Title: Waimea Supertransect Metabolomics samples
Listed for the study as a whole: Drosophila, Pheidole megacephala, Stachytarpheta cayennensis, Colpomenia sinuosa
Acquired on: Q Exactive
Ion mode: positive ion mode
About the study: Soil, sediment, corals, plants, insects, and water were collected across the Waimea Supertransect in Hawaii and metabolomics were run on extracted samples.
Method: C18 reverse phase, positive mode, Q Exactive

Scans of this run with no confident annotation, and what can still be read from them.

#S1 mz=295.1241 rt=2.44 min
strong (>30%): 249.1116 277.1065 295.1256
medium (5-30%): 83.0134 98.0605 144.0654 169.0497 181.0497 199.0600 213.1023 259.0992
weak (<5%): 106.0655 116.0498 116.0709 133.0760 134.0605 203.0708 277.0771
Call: Small ions: 133.0760 C8H9N2+, 116.0709 C5H10NO2+, 116.0498 C8H6N+, 106.0655 C7H8N+, 98.0605 C5H8NO+, 83.0134 C4H3O2+. No confident formula. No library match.

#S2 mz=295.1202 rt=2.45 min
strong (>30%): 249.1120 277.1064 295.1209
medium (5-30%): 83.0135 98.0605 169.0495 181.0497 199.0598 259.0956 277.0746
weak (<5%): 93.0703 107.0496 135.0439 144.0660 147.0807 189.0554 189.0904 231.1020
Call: Small ions: 98.0605 C5H8NO+, 83.0135 C4H3O2+. No confident formula. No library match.

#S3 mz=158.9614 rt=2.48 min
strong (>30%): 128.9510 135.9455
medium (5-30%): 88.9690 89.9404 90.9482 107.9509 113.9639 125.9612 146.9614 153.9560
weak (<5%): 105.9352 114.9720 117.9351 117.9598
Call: Likely inorganic or metal-containing ion. (p = 0.80)

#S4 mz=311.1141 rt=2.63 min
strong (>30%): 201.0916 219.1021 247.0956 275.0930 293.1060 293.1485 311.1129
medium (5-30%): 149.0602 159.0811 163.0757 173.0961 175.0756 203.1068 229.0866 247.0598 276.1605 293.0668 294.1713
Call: Ion formula probably C15H19O7+. This scan alone may not settle the call. (p = 0.63).
Annotated peaks: 311.1129 C15H19O7+ (precursor); 275.0930 C15H15O5+ (loss of 2 H2O); 247.0598 C13H11O5+ (loss of C2H8O2); 229.0866 C14H13O3+ (loss of CH6O4); 219.1021 C13H15O3+ (loss of C2H4O4); 203.1068 C13H15O2+ (loss of C2H4O5); 201.0916 C13H13O2+ (loss of C2H6O5); 175.0756 C11H11O2+ (loss of C4H8O5); 173.0961 C12H13O+ (loss of C3H6O6); 163.0757 C10H11O2+ (loss of C5H8O5); 159.0811 C11H11O+ (loss of C4H8O6); 149.0602 C9H9O2+ (loss of C6H10O5)

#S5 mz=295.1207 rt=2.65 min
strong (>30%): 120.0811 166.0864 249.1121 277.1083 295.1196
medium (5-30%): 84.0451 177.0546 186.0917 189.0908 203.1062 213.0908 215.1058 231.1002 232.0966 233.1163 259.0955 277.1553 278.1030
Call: Small ions: 120.0811 C8H10N+, 84.0451 C4H6NO+. No confident formula. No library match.

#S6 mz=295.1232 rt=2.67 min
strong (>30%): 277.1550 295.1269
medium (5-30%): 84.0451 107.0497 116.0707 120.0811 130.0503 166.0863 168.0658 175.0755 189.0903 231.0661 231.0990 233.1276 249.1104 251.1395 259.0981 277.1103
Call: Small ions: 120.0811 C8H10N+, 116.0707 C5H10NO2+, 107.0497 C7H7O+, 84.0451 C4H6NO+. No confident formula. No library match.

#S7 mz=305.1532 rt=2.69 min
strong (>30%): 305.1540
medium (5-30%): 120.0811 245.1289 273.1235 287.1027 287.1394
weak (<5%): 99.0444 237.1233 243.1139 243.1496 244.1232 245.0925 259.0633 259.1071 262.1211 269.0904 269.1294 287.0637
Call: Small ions: 120.0811 C8H10N+, 99.0444 C5H7O2+. No confident formula. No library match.

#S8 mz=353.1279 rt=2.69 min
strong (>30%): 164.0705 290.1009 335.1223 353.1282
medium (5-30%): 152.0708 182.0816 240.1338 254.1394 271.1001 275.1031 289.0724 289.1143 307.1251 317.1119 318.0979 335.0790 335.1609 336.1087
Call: Reads as calcium adduct ion (CaC16H26N2O2Cl+). This scan alone may not settle the call. (p = 0.53)

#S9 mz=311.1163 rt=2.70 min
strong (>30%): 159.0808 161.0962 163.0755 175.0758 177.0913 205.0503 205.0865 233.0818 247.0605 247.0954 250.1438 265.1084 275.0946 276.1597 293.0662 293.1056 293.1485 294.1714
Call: No confident formula. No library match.

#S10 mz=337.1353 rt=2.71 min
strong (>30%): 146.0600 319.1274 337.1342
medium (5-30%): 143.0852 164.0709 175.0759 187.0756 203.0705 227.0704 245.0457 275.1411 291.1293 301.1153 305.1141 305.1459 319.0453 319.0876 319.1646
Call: Losses from the precursor: 2 H2O to 301.1153. Small ions: 143.0852 C11H11+. No confident formula. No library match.

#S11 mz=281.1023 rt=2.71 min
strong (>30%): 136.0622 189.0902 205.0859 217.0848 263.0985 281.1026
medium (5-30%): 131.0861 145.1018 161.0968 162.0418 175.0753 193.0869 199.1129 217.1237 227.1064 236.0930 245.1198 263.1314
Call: Ion formula probably C14H17O6+. This scan alone may not settle the call. (p = 0.79).
Annotated peaks: 281.1026 C14H17O6+ (precursor); 205.0859 C12H13O3+ (loss of C2H4O3); 193.0869 C11H13O3+ (loss of C3H4O3); 175.0753 C11H11O2+ (loss of C3H6O4); 161.0968 C11H13O+ (loss of C3H4O5); 145.1018 C11H13+ (loss of C3H4O6); 131.0861 C10H11+ (loss of C4H6O6)

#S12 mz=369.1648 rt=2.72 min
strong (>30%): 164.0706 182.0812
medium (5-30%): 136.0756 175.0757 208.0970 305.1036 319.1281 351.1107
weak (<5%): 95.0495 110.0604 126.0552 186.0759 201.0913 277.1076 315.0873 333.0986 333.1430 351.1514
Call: Tentative formulas, best first: C17H25N2O7+ 0.61. Top candidate: [M+H]+ of C17H24N2O7. If C17H25N2O7+: fragment formulas: 319.1281 C16H19N2O5+, 305.1036 C16H17O6+, 208.0970 C11H14NO3+, 182.0812 C9H12NO3+, 175.0757 C11H11O2+, 164.0706 C9H10NO2+, 136.0756 C8H10NO+, 126.0552 C6H8NO2+, 110.0604 C6H8NO+. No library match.

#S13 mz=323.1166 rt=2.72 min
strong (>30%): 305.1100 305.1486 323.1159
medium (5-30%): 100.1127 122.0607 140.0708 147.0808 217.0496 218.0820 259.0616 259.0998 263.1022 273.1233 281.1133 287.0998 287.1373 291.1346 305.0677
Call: Small ions: 122.0607 C7H8NO+, 100.1127 C6H14N+. No confident formula. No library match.

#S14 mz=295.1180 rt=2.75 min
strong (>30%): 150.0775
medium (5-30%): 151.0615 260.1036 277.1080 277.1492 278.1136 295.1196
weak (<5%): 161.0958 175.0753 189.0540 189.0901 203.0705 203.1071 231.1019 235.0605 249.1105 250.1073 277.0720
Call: Composition C15H19O6+; not identified further. This scan alone may not settle the call. Much of the strong signal is not assigned to this ion.

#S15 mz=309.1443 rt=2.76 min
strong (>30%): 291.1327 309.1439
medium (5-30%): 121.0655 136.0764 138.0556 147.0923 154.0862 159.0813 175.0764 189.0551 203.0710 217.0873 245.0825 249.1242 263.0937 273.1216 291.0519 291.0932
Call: Composition C15H21N2O5+; not identified further. This scan alone may not settle the call. (p = 0.98).
Annotated peaks: 309.1439 C15H21N2O5+ (precursor); 263.0937 C14H15O5+ (loss of CH6N2); 249.1242 C13H17N2O3+ (loss of C2H4O2); 245.0825 C14H13O4+ (loss of CH8N2O); 217.0873 C13H13O3+ (loss of C2H8N2O2); 203.0710 C12H11O3+ (loss of C3H10N2O2); 189.0551 C11H9O3+ (loss of C4H12N2O2); 175.0764 C11H11O2+ (loss of C4H10N2O3); 159.0813 C11H11O+ (loss of C4H10N2O4); 154.0862 C8H12NO2+ (loss of C7H9NO3); 147.0923 C9H11N2+ (loss of C6H10O5); 138.0556 C7H8NO2+ (loss of C8H13NO3); 136.0764 C8H10NO+ (loss of C7H11NO4); 121.0655 C8H9O+ (loss of C7H12N2O4)
